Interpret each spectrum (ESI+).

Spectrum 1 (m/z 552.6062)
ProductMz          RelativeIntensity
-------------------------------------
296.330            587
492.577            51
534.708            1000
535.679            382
Ion formula probably C37H78NO+. Retention 88.4 min.

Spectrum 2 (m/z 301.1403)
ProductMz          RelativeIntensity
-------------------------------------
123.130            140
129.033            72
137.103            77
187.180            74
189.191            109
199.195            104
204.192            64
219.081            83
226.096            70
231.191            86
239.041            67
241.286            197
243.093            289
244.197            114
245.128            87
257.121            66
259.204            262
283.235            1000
Ion formula probably C16H22NaO4+. This ion alone may not settle the call. Some main peaks are unassigned, so the spectrum may be mixed. Retention 88.3 min.

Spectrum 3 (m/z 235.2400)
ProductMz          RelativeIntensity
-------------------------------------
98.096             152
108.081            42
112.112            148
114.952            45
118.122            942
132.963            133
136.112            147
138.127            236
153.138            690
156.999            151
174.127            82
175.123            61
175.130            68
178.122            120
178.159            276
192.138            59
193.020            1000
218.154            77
The ion at 118.122 would be the monomer if this is a proton-bound dimer. Formula: undetermined. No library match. Retention 89.2 min.

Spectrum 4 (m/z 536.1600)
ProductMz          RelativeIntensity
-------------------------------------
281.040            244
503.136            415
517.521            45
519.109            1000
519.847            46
Reads as siloxane background ion. A better scan would help confirm this. (p = 0.93). Retention 90.0 min.

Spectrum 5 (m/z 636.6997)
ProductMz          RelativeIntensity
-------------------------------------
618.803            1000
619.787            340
Reads as inorganic or metal-containing ion. A better scan would help confirm this. (p = 0.78). Retention 88.9 min.

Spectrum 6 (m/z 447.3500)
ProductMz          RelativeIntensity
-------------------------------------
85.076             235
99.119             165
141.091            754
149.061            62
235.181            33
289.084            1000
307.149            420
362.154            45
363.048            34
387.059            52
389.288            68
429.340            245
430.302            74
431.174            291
Neutral losses: H2O to 429.340. Low-mass fragments fit 141.091 C8H13O2+, 85.076 C4H9N2+. Formula: undetermined. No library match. Retention 88.8 min.

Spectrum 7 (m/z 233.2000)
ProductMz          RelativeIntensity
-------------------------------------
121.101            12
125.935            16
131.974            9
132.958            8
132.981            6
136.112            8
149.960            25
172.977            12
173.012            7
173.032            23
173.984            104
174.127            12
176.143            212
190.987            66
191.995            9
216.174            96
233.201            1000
Neutral losses: NH3 to 216.174. Low-mass fragments fit 174.127 C12H16N+, 121.101 C9H13+. Formula: undetermined. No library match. Retention 88.7 min.

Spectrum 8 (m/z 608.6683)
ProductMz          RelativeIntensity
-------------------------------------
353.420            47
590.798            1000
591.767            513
Ion formula probably C41H86NO+. Retention 89.3 min.

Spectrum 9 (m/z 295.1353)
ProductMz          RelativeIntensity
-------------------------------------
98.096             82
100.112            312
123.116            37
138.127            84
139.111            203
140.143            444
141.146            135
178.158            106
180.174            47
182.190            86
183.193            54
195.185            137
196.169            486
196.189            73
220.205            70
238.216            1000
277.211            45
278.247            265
Formula: undetermined. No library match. Retention 89.0 min.

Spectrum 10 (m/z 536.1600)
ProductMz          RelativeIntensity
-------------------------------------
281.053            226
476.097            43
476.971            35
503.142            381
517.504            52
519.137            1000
Reads as siloxane background ion. A better scan would help confirm this. (p = 0.93). Retention 89.0 min.

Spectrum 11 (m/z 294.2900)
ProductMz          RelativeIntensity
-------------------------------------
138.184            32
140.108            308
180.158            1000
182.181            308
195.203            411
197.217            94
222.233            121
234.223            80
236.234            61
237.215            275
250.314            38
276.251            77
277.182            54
The ion is C18H36N3+. A better scan would help confirm this. Some main peaks are unassigned, so the spectrum may be mixed. Retention 88.0 min.

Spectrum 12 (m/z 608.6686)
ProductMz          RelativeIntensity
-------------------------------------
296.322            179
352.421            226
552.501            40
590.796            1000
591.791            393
Ion formula probably C41H86NO+. A better scan would help confirm this. Retention 88.2 min.

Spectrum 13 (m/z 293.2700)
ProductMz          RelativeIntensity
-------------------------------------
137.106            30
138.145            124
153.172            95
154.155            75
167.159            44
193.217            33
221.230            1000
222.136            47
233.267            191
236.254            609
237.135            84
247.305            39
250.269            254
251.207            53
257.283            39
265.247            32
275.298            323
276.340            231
The ion is C17H33N4+. A better scan would help confirm this. Some main peaks are unassigned, so the spectrum may be mixed. Retention 89.1 min.

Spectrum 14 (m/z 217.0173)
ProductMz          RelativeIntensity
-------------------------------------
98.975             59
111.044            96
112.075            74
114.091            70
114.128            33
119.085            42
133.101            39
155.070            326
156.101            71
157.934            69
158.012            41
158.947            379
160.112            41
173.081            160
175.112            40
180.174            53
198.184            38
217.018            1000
Formula: undetermined. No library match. Retention 89.6 min.

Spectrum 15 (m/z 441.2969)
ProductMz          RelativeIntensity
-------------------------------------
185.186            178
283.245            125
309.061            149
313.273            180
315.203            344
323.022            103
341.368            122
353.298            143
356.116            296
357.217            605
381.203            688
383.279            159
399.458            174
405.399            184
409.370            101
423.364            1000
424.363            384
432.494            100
Ion formula probably C26H42NaO4+. This ion alone may not settle the call. Retention 89.8 min.

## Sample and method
Sample origin: Homo sapiens
Acquired on: LTQ Orbitrap Velos
Material: primary human airway epithelial cells
Treatment: mock infection
Method: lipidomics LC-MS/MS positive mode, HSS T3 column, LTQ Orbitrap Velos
Time: 48 h
Study: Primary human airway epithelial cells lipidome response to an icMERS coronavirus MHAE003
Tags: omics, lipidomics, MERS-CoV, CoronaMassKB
